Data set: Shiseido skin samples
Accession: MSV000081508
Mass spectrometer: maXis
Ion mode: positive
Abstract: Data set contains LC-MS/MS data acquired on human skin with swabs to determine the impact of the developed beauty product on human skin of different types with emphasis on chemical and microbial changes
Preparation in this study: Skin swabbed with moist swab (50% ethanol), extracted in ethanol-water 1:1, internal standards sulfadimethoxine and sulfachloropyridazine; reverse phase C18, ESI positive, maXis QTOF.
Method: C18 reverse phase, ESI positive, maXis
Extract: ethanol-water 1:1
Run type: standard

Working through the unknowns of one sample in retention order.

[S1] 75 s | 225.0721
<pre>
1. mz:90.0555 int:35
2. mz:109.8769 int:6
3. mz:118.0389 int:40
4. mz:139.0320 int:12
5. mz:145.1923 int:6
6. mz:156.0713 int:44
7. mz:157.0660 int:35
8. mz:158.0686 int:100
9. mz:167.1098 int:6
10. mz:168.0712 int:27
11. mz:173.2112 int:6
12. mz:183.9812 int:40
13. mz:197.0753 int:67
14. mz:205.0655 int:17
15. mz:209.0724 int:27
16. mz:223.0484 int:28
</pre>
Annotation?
Losses from the precursor: HF to 205.0655, CO to 197.0753. By mass alone: 90.0555 C3H8NO2+.

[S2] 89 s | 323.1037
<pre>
1. mz:137.0137 int:4
2. mz:143.0059 int:3
3. mz:163.0345 int:4
4. mz:181.0385 int:5
5. mz:181.8827 int:5
6. mz:189.0114 int:3
7. mz:189.0391 int:7
8. mz:207.0586 int:7
9. mz:233.0751 int:16
10. mz:251.0795 int:18 "C15H11N2O2+ (C3H4O2 lost)"
11. mz:269.9990 int:3
12. mz:277.0970 int:100 "C17H13N2O2+ (CH2O2 lost)"
13. mz:278.0941 int:6
14. mz:279.1118 int:5 "C17H15N2O2+ (CO2 lost)"
15. mz:295.1060 int:34 "C17H15N2O3+ (CO lost)"
16. mz:296.1243 int:4
17. mz:307.1356 int:9
18. mz:321.1330 int:22
</pre>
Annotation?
Tentative composition C18H15N2O4+. This scan alone may not settle the call. Confidence 0.75.

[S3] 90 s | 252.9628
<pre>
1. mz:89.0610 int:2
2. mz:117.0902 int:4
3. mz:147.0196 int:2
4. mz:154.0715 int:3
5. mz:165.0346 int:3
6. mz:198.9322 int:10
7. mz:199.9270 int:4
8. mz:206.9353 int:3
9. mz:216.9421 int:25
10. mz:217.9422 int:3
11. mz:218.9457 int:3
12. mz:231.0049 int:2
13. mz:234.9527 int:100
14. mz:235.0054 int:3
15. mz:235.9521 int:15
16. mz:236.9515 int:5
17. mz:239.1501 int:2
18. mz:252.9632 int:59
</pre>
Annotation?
Likely inorganic or metal-containing ion. Confidence 0.80.

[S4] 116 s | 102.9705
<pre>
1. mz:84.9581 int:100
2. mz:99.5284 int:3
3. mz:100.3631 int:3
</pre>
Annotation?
Likely inorganic or metal-containing ion. This scan alone may not settle the call. Confidence 0.76.

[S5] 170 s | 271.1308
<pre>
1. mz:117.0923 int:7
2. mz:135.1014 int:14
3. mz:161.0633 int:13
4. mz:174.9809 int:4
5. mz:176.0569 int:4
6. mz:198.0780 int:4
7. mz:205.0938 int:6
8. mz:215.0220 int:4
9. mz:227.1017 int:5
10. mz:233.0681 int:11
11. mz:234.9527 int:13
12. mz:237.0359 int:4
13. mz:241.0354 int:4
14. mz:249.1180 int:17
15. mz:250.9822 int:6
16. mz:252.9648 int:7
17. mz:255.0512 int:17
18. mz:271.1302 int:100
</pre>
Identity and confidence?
By mass alone: 135.1014 C6H15O3+.

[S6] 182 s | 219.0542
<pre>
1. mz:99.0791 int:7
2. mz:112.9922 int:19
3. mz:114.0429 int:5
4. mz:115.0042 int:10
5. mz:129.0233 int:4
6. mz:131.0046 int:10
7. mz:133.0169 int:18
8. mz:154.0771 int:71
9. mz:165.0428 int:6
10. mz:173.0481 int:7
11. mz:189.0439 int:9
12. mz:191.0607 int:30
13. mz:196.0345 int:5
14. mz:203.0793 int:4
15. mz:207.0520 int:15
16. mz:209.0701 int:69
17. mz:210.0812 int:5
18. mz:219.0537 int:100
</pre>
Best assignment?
Tentative composition C14H7N2O+. Another ion of the same compound would help confirm this. Much of the strong signal is not assigned to this ion.

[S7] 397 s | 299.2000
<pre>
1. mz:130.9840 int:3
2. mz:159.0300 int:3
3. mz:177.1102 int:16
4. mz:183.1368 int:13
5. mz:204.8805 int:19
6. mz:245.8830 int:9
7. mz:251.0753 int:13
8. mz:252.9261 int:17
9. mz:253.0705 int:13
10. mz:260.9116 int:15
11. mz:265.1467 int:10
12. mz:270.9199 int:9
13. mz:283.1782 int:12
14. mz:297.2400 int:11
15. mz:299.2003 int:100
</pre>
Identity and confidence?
Tentative composition C18H28NaO2+. Another ion of the same compound would help confirm this.

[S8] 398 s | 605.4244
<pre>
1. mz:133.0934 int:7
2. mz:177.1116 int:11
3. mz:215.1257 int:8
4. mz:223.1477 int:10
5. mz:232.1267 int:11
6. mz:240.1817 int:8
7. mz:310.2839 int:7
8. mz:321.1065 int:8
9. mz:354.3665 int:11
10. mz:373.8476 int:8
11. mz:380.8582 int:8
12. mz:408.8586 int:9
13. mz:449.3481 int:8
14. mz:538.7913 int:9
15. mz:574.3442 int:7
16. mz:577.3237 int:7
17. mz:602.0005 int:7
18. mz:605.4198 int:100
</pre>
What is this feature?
Tentative composition C30H62NaO10+. Another ion of the same compound would help confirm this.

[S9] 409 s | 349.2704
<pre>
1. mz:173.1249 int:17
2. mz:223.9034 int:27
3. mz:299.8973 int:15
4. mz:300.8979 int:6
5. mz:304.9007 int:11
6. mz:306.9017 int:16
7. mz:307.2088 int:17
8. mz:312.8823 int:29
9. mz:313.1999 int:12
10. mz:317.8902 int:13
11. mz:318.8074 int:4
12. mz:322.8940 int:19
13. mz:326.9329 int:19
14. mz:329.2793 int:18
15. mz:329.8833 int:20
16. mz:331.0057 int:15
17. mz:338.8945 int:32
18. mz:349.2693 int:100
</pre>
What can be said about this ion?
Tentative composition C20H38NaO3+. Another ion of the same compound would help confirm this.

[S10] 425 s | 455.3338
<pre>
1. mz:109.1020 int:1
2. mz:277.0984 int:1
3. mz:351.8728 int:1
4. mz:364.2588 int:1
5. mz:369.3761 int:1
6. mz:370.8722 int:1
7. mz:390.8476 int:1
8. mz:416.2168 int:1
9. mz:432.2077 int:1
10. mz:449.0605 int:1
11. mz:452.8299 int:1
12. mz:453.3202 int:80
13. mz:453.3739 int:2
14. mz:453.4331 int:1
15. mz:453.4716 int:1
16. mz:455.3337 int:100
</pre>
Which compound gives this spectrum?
Tentative composition C24H48NaO6+. Another ion of the same compound would help confirm this.

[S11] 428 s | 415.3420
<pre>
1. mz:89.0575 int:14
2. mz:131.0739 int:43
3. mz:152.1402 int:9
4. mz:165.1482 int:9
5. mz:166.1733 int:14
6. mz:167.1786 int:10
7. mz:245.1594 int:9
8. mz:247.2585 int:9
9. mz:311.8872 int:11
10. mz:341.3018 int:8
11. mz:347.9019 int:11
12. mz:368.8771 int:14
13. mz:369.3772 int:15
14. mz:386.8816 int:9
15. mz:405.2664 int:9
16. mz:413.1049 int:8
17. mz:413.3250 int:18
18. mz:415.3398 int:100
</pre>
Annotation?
Tentative composition C24H47O5+. Another ion of the same compound would help confirm this.

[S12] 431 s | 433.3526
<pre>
1. mz:75.0435 int:4
2. mz:83.0847 int:3
3. mz:95.0865 int:6 "C7H11+"
4. mz:109.1011 int:9 "C8H13+"
5. mz:131.0733 int:9
6. mz:149.0833 int:7
7. mz:151.1455 int:3
8. mz:181.1606 int:3
9. mz:249.2582 int:4
10. mz:339.2893 int:18 "C21H39O3+ (C3H10O3 lost)"
11. mz:341.3044 int:70 "C21H41O3+ (C3H8O3 lost)"
12. mz:341.3941 int:3
13. mz:342.3092 int:21
14. mz:413.3306 int:13
15. mz:414.3264 int:6
16. mz:415.3412 int:100 "C24H47O5+ (H2O lost)"
17. mz:416.3480 int:17
18. mz:417.3463 int:3
</pre>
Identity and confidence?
[M+H]+ of C24H48O6; a weak lead is 3-(2,3-Dihydroxypropoxy)-2-hydroxypropyl stearate, CCCCCCCCCCCCCCCCCC(=O)OCC(O)COCC(O)CO or something close to it. Likely class: Glycerolipids. Confidence 0.52.
Ranked candidates for C24H48O6 [M+H]+: 3-(2,3-Dihydroxypropoxy)-2-hydroxypropyl stearate, CCCCCCCCCCCCCCCCCC(=O)OCC(O)COCC(O)CO: 0.34; CC(C)CCCCCCCCCCCCCCC(=O)OCC(O)COCC(O)CO: 0.11; [2-(2,3-dihydroxypropoxy)-3-hydroxypropyl] octadecanoate, CCCCCCCCCCCCCCCCCC(=O)OCC(CO)OCC(O)CO: 0.03; not listed: 0.52

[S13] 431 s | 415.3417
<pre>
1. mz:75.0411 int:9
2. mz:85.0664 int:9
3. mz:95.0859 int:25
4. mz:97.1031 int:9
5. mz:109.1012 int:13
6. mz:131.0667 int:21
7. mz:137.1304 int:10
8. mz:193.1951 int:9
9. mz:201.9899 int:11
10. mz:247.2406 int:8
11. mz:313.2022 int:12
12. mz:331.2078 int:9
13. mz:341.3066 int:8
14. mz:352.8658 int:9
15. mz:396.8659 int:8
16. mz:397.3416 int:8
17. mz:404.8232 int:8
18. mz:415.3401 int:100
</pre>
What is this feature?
Ion formula C24H47O5+; adduct and structure open. Another ion of the same compound would help confirm this.

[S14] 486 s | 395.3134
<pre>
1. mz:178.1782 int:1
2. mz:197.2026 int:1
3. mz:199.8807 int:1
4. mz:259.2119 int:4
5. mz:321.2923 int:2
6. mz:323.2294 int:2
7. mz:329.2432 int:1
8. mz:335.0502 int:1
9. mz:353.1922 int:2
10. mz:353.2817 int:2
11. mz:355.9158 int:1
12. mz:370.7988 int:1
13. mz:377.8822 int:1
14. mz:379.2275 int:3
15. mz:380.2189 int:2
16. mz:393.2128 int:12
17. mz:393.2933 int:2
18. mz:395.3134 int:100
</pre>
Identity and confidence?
Tentative composition C24H43O4+. This scan alone may not settle the call.

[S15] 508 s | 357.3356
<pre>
1. mz:81.0693 int:5 "C6H9+"
2. mz:95.0835 int:4
3. mz:97.0965 int:4
4. mz:117.0918 int:4 "C6H13O2+"
5. mz:123.1142 int:4
6. mz:208.9174 int:4
7. mz:240.9221 int:7
8. mz:250.2624 int:5
9. mz:283.2650 int:7 "C18H35O2+ (C4H10O lost)"
10. mz:285.2785 int:100 "C18H37O2+ (C4H8O lost)"
11. mz:285.3287 int:4
12. mz:286.2884 int:7
13. mz:297.3687 int:5
14. mz:303.2884 int:36 "C18H39O3+ (C4H6 lost)"
15. mz:338.8652 int:8
16. mz:339.3243 int:26 "C22H43O2+ (H2O lost)"
17. mz:340.3175 int:4
18. mz:355.2976 int:5
</pre>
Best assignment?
Ion C22H45O3+, likely [M+H]+ of C22H44O3; structure open. Likely class: Fatty Acyls. Confidence 0.81.

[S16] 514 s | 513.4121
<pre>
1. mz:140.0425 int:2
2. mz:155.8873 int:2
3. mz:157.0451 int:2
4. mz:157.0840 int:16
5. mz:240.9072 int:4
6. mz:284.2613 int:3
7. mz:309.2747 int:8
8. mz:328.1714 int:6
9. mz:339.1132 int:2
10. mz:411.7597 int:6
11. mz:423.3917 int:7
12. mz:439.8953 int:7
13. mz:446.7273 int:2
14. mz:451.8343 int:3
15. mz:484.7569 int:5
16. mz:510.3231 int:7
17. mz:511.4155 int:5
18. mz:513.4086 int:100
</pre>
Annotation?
Ion formula C28H58NaO6+; adduct and structure open. Another ion of the same compound would help confirm this.

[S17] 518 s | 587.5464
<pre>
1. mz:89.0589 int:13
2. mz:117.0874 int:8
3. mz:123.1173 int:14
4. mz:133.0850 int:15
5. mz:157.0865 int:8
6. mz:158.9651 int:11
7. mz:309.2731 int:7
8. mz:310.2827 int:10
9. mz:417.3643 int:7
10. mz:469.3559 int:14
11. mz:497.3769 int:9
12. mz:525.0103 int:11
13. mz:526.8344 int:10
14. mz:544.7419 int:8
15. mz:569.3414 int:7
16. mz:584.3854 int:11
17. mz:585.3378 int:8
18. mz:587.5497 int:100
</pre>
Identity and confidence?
Tentative composition C36H72N2NaO2+. Another ion of the same compound would help confirm this.

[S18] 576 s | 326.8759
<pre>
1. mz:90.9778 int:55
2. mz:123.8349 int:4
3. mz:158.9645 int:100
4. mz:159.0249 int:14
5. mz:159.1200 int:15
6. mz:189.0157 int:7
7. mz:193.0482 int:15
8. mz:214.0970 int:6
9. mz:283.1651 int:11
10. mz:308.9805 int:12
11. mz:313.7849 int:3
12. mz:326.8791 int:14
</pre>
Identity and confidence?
Probably not a sample metabolite as such: salt cluster ion, C2H6O6Cl2Na4K+. This scan alone may not settle the call. Confidence 0.94.

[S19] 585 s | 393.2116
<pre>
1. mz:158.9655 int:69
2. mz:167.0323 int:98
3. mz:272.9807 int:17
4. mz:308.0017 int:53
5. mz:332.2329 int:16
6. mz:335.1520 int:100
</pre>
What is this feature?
Tentative composition C16H34NaO9+. Another ion of the same compound would help confirm this.

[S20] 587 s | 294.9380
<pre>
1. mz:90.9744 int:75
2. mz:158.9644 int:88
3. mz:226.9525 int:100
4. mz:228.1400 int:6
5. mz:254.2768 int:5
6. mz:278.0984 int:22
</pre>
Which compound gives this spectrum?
Probably not a sample metabolite as such: salt cluster ion, C4O4F6Na3+. Confidence 0.97.

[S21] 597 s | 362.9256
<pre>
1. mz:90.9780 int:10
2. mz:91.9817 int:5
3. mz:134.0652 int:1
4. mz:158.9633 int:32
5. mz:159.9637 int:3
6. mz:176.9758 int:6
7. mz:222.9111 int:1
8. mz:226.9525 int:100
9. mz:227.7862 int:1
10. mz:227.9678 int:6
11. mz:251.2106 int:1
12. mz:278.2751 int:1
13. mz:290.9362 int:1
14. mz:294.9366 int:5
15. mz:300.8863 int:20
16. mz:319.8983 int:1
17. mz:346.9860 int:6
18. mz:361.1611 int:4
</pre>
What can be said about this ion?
Likely inorganic or metal-containing ion. Confidence 0.80.

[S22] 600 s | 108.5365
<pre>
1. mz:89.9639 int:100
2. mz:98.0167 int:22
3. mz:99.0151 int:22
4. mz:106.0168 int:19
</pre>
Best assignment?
Likely inorganic or metal-containing ion. This scan alone may not settle the call. Confidence 0.78.
